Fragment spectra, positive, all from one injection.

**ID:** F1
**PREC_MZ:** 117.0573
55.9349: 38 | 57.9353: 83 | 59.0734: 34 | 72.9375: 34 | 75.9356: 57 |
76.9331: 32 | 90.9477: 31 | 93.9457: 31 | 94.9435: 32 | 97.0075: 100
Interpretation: No confident formula. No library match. Elutes at 51 s.

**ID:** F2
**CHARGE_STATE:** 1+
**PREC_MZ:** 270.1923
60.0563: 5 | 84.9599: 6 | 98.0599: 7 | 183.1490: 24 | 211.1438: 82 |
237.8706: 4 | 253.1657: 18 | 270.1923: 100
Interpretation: Tentatively cyclo(L-Leu-Arg), CC(C)CC1NC(=O)C(CCCNC(=N)N)NC1=O or a related isomer (C12H23N5O2, [M+H]+). Likely class: Carboxylic acids and derivatives. Confidence 0.51. Elutes at 38 s.
Candidates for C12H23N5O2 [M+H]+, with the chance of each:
- cyclo(L-Leu-Arg), CC(C)CC1NC(=O)C(CCCNC(=N)N)NC1=O 36%
- CCC(C)C1NC(=O)C(CCCNC(=N)N)NC1=O (in silico) 8%
- none of these 56%
Peak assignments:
- 98.0599 = C5H8NO+
- 183.1490 = C10H19N2O+ loss of C2H5N3O
- 211.1438 = C11H19N2O2+ loss of CH5N3
- 253.1657 = C12H21N4O2+ loss of NH3
- 270.1923 = C12H24N5O2+ (precursor)

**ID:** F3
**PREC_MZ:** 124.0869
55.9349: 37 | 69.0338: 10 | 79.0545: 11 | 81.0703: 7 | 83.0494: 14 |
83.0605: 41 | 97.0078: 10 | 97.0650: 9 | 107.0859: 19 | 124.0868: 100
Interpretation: The ion is C6H10N3+. Elutes at 55 s.

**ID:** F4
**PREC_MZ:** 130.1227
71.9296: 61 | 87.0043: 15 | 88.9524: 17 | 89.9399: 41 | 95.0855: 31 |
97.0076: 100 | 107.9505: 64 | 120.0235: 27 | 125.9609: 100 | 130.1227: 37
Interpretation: Best ion formula, uncertain: C7H16NO+. Much of the strong signal is not assigned to this ion. Elutes at 70 s.

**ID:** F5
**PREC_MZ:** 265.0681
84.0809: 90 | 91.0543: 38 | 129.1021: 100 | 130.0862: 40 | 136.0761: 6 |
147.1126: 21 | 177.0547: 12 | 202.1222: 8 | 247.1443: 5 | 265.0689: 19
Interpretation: By mass alone: 130.0862 C6H12NO2+, 129.1021 C6H13N2O+, 91.0543 C7H7+, 84.0809 C5H10N+. Often a marker: 91.0543 (benzyl or tropylium), 84.0809 (lysine or pipecolate immonium); isomers are possible. Tentative formulas, best first: C9H17N2O3S2+ 0.32. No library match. Elutes at 63 s.

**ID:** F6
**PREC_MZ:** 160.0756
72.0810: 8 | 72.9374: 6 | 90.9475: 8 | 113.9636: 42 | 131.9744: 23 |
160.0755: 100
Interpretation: The ion is C10H10NO+. A better scan would help confirm this. Elutes at 46 s.

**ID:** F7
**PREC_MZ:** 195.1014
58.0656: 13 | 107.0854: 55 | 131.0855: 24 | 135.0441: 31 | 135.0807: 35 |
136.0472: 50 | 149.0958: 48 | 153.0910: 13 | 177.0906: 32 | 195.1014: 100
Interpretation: Likely formula C11H14O3 ([M+H]+, ion C11H15O3+). Confidence 0.88. Elutes at 67 s.
Candidates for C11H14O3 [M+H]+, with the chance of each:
- Galiellalactone, CC1C=C2C(=O)OC3CCC(C1)C23O 19%
- Dehydrololiolide, (R)-, CC1(C)CC(=O)CC2(C)OC(=O)C=C12 6%
- 4a,5-dimethyl-4,5,6,7-tetrahydroisochromene-1,3-dione, CC1CCC=C2C(=O)OC(=O)CC21C 4%
- 8-methyl-2-oxatricyclo[6.3.0.01,5]undecane-3,9-dione, CC12CCC3CC(=O)OC31CCC2=O 3%
- none of these 68%
Peak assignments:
- 107.0854 = C8H11+ loss of C3H4O3
- 131.0855 = C10H11+ loss of CH2O2 + H2O
- 135.0441 = C8H7O2+ loss of C3H8O
- 135.0807 = C9H11O+ loss of C2H4O2
- 149.0958 = C10H13O+ loss of CH2O2
- 153.0910 = C9H13O2+ loss of C2H2O
- 177.0906 = C11H13O2+ loss of H2O
- 195.1014 = C11H15O3+ (precursor)

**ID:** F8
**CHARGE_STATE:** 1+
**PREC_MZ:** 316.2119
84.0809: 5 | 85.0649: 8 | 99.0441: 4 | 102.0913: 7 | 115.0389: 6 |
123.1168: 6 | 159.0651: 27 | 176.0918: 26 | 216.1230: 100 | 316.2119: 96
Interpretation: Tentatively COC(=O)CCC(=O)OCCN1C(C)(C)CC(O)CC1(C)C (C16H29NO5, [M+H]+). Confidence 0.66. Elutes at 66 s.
Candidates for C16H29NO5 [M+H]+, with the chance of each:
- COC(=O)CCC(=O)OCCN1C(C)(C)CC(O)CC1(C)C 66%
- C=C(CC(=O)OC)OOCCN1C(C)(C)CC(O)CC1(C)C 6%
- COC(=O)CCC(=O)OCCN1C(C)(C)CCC(O)C1(C)C 3%
- none of these 25%
Peak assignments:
- 84.0809 = C5H10N+
- 85.0649 = C5H9O+
- 99.0441 = C5H7O2+
- 102.0913 = C5H12NO+
- 115.0389 = C5H7O3+
- 123.1168 = C9H15+
- 159.0651 = C7H11O4+
- 176.0918 = C7H14NO4+
- 216.1230 = C10H18NO4+
- 316.2119 = C16H30NO5+ (precursor)

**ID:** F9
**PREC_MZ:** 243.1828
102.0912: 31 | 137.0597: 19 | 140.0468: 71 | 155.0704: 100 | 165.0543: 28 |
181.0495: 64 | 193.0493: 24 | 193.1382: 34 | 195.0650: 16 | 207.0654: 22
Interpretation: By mass alone: 102.0912 C5H12NO+. No confident formula. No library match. Elutes at 68 s.

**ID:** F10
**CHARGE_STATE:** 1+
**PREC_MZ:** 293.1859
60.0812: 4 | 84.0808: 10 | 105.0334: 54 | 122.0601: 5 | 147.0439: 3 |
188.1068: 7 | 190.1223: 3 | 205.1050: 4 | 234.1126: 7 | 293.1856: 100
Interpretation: Likely formula C16H25N2O3 ([M]+, ion C16H25N2O3+). Confidence 0.85. Elutes at 60 s.
Candidates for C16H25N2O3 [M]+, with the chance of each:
- C[N+](C)(C)CCCCC(NC(=O)c1ccccc1)C(=O)O (in silico) 15%
- none of these 85%
Peak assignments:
- 60.0812 = C3H10N+
- 84.0808 = C5H10N+
- 105.0334 = C7H5O+
- 122.0601 = C7H8NO+
- 147.0439 = C9H7O2+
- 188.1068 = C12H14NO+
- 190.1223 = C12H16NO+
- 234.1126 = C13H16NO3+ loss of C3H9N
- 293.1856 = C16H25N2O3+ (precursor)

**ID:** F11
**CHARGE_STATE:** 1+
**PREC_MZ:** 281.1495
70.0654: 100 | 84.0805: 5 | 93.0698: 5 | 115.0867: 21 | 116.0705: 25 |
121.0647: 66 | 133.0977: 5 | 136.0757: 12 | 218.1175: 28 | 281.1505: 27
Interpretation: Likely formula C14H20N2O4 ([M+H]+, ion C14H21N2O4+). Likely class: Carboxylic acids and derivatives. Confidence 0.74. Elutes at 39 s.
Peak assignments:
- 70.0654 = C4H8N+
- 84.0805 = C5H10N+
- 93.0698 = C7H9+
- 115.0867 = C5H11N2O+
- 116.0705 = C5H10NO2+
- 121.0647 = C8H9O+
- 133.0977 = C5H13N2O2+
- 136.0757 = C8H10NO+
- 218.1175 = C13H16NO2+ loss of CH5NO2
- 281.1505 = C14H21N2O4+ (precursor)

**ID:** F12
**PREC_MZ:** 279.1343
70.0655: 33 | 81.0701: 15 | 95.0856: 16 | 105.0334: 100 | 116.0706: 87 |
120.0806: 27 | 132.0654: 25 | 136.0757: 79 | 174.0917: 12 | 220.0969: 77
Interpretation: Best ion formula, uncertain: C14H19N2O4+. Confidence 0.61. Elutes at 38 s.
Candidates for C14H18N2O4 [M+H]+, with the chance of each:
- tyrosyl-proline, NC(Cc1ccc(O)cc1)C(=O)N1CCCC1C(=O)O 13%
- none of these 87%
Peak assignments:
- 70.0655 = C4H8N+
- 81.0701 = C6H9+
- 95.0856 = C7H11+
- 105.0334 = C7H5O+
- 116.0706 = C5H10NO2+
- 120.0806 = C8H10N+
- 132.0654 = C5H10NO3+
- 136.0757 = C8H10NO+
- 174.0917 = C11H12NO+
- 220.0969 = C12H14NO3+ loss of C2H5NO

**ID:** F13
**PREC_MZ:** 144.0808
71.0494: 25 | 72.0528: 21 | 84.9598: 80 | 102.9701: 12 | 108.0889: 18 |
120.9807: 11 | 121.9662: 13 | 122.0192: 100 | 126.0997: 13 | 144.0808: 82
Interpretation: Best ion formula, uncertain: C10H10N+. A better scan would help confirm this. Much of the strong signal is not assigned to this ion. Elutes at 50 s.

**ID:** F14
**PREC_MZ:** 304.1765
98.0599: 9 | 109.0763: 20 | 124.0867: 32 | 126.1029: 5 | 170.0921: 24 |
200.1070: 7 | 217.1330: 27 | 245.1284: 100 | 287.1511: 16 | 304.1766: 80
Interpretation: Best ion formula, uncertain: C15H22N5O2+. Confidence 0.54. Elutes at 43 s.
Candidates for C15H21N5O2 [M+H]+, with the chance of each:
- N=C(N)NCCCC1NC(=O)C(Cc2ccccc2)NC1=O 39%
- COc1ccc(OC)c(NC2=NC3(CCCC3)N=C(N)N2)c1 4%
- none of these 57%
Peak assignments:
- 98.0599 = C5H8NO+
- 109.0763 = C6H9N2+
- 124.0867 = C6H10N3+
- 126.1029 = C6H12N3+
- 170.0921 = C7H12N3O2+
- 200.1070 = C13H14NO+
- 217.1330 = C13H17N2O+ loss of C2H5N3O
- 245.1284 = C14H17N2O2+ loss of CH5N3
- 287.1511 = C15H19N4O2+ loss of NH3
- 304.1766 = C15H22N5O2+ (precursor)

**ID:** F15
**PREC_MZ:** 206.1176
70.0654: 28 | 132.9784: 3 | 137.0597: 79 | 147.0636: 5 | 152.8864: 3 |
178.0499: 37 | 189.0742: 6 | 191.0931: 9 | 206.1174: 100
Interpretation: The ion is C12H16NO2+. A better scan would help confirm this. Confidence 0.98. Elutes at 67 s.
Peak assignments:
- 70.0654 = C4H8N+
- 137.0597 = C8H9O2+ loss of C4H7N
- 191.0931 = C11H13NO2+•
- 206.1174 = C12H16NO2+ (precursor)

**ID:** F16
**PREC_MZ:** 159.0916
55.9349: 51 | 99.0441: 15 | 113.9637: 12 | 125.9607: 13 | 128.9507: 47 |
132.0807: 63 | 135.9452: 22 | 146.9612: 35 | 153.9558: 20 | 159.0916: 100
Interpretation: Reads as inorganic or metal-containing ion. Confidence 0.80. Elutes at 59 s.

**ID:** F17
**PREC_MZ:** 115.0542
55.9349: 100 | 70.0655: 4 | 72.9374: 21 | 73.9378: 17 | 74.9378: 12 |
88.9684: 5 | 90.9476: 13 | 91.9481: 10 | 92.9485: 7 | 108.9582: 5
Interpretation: Reads as inorganic or metal-containing ion. Confidence 0.80. Elutes at 59 s.

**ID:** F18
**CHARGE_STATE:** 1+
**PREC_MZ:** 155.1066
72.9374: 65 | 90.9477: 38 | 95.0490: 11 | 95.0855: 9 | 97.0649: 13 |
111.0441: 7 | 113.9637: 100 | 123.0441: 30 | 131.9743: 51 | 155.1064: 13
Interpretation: Likely formula C9H14O2 ([M+H]+, ion C9H15O2+). Much of the strong signal is not assigned to this ion. Elutes at 50 s.

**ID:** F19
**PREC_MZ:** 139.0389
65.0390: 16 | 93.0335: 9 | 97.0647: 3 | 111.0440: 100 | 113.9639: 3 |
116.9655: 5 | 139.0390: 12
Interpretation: Tentatively 3,4-Dihydroxybenzaldehyde, O=Cc1ccc(O)c(O)c1 (C7H6O3, [M+H]+). Confidence 0.51. Elutes at 62 s.
Candidates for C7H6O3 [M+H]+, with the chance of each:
- 3,4-Dihydroxybenzaldehyde, O=Cc1ccc(O)c(O)c1 51%
- 2,3-Dihydroxybenzaldehyde, O=Cc1cccc(O)c1O 6%
- 2,5-Dihydroxybenzaldehyde, O=Cc1cc(O)ccc1O 4%
- none of these 39%
Peak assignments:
- 65.0390 = C5H5+ loss of C2H2O3
- 93.0335 = C6H5O+ loss of CH2O2
- 111.0440 = C6H7O2+ loss of CO
- 139.0390 = C7H7O3+ (precursor)

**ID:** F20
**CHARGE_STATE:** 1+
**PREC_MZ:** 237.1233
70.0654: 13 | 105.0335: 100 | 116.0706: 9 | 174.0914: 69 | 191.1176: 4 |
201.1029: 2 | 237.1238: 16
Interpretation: Tentatively n5-benzoylornithine, NC(CCCNC(=O)c1ccccc1)C(=O)O (C12H16N2O3, [M+H]+). Likely class: Carboxylic acids and derivatives. Confidence 0.66. Elutes at 57 s.
Candidates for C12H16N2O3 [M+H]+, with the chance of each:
- n5-benzoylornithine, NC(CCCNC(=O)c1ccccc1)C(=O)O 66%
- 5-amino-2-benzamidopentanoic acid, NCCCC(NC(=O)c1ccccc1)C(=O)O 7%
- none of these 27%
Peak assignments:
- 70.0654 = C4H8N+
- 105.0335 = C7H5O+
- 116.0706 = C5H10NO2+
- 174.0914 = C11H12NO+ loss of CH5NO2
- 237.1238 = C12H17N2O3+ (precursor)

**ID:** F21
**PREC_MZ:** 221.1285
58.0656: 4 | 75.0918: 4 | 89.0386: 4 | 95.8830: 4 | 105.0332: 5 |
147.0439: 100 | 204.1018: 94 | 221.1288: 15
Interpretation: Tentatively N-(3-aminopropyl)-3-(4-hydroxyphenyl)prop-2-enimidic acid, NCCCNC(=O)C=Cc1ccc(O)cc1 (C12H16N2O2, [M+H]+). Likely class: Cinnamic acids and derivatives. Confidence 0.63. Elutes at 44 s.
Candidates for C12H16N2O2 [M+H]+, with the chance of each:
- N-(3-aminopropyl)-3-(4-hydroxyphenyl)prop-2-enimidic acid, NCCCNC(=O)C=Cc1ccc(O)cc1 63%
- none of these 37%
Peak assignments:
- 89.0386 = C7H5+
- 105.0332 = C7H5O+
- 147.0439 = C9H7O2+ loss of C3H10N2
- 204.1018 = C12H14NO2+ loss of NH3
- 221.1288 = C12H17N2O2+ (precursor)

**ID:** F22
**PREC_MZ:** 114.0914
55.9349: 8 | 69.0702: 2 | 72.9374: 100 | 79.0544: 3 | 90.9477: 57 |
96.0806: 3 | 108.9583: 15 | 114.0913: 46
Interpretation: Best ion formula, uncertain: C6H12NO+. Much of the strong signal is not assigned to this ion. Elutes at 57 s.

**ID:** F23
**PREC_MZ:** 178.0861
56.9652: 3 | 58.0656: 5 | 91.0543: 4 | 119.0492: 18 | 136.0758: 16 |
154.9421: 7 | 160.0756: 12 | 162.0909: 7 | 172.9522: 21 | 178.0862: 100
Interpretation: The ion is C10H12NO2+. Confidence 1.00. Elutes at 40 s.
Peak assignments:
- 58.0656 = C3H8N+
- 91.0543 = C7H7+ loss of C3H5NO2
- 119.0492 = C8H7O+ loss of C2H5NO
- 136.0758 = C8H10NO+ loss of C2H2O
- 160.0756 = C10H10NO+ loss of H2O
- 178.0862 = C10H12NO2+ (precursor)

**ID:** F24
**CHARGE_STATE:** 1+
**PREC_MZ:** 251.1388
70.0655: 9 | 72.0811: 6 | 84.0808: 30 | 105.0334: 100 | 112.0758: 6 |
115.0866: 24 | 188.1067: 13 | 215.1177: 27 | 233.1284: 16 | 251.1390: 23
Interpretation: Tentatively 6-amino-2-benzamidohexanoic acid, NCCCCC(NC(=O)c1ccccc1)C(=O)O (C13H18N2O3, [M+H]+). Confidence 0.59. Elutes at 40 s.
Candidates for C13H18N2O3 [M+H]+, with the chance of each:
- 6-amino-2-benzamidohexanoic acid, NCCCCC(NC(=O)c1ccccc1)C(=O)O 59%
- 2-amino-6-(phenylformamido)hexanoic acid, NC(CCCCNC(=O)c1ccccc1)C(=O)O 4%
- none of these 37%
Peak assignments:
- 70.0655 = C4H8N+
- 72.0811 = C4H10N+
- 84.0808 = C5H10N+
- 105.0334 = C7H5O+
- 112.0758 = C6H10NO+
- 115.0866 = C5H11N2O+
- 188.1067 = C12H14NO+ loss of CH5NO2
- 215.1177 = C13H15N2O+ loss of 2 H2O
- 233.1284 = C13H17N2O2+ loss of H2O
- 251.1390 = C13H19N2O3+ (precursor)

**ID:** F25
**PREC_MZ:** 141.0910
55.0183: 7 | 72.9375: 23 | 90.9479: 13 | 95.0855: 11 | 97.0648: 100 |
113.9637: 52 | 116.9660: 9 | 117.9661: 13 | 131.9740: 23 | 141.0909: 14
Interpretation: The ion is C8H13O2+. Elutes at 55 s.

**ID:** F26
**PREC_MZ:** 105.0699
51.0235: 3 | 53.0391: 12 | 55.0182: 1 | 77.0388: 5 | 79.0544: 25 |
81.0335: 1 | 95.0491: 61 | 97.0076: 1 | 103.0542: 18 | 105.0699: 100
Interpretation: The ion is C8H9+. Possibly formed in the source. Elutes at 39 s.

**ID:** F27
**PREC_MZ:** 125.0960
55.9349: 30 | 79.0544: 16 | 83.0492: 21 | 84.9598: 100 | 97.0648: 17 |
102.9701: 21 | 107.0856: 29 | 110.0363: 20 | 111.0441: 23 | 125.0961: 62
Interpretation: Best ion formula, uncertain: C8H13O+. Much of the strong signal is not assigned to this ion. Elutes at 45 s.

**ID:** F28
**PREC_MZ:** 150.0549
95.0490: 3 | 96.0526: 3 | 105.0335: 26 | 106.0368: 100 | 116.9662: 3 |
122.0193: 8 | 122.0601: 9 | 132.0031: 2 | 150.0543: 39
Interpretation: Precursor loses CH3NO to 105.0335. By mass alone: 122.0601 C7H8NO+. No confident formula. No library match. Elutes at 52 s.

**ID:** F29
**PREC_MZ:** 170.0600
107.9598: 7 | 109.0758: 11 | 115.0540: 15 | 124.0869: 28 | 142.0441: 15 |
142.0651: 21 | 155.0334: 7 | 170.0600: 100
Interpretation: The ion is C11H8NO+. Elutes at 54 s.

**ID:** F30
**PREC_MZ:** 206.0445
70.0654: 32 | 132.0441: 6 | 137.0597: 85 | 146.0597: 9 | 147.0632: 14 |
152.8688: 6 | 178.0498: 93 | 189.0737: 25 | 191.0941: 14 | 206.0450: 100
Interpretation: Likely formula C10H7NO4 ([M+H]+, ion C10H8NO4+). Elutes at 64 s.

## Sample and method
Source given for the study: environmental samples
Acquired on: Q Exactive
Study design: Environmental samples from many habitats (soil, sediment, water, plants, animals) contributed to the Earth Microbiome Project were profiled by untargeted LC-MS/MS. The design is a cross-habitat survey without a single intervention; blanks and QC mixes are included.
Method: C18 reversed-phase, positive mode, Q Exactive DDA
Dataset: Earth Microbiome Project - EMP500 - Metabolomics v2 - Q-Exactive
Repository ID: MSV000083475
